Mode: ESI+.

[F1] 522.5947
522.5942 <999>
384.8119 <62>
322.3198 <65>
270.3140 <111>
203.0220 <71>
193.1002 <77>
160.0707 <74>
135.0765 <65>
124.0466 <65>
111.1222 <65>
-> Ion formula probably C36H76N+. This scan alone may not settle the call. RT = 542 s

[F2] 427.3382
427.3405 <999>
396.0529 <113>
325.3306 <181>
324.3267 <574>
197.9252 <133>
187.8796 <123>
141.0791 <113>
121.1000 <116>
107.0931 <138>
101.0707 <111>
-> Low-mass fragments fit 101.0707 C4H9N2O+. RT = 548 s

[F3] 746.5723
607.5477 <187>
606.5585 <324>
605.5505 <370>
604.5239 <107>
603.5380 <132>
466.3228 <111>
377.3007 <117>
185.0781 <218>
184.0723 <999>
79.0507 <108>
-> Ion formula probably C41H81NO8P+. (p = 0.86). RT = 544 s.
Peak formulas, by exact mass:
m/z 184.0723 C5H15NO4P+
m/z 603.5380 C39H71O4+
m/z 605.5505 C39H73O4+
m/z 606.5585 C35H77NO4P+

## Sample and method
Source: Pseudomonas aeruginosa
Acquired on: maXis
Run details: strain: PACF09; treatment: bicarbonate
Dataset: Bicarbonate and Pseudomonas 3D
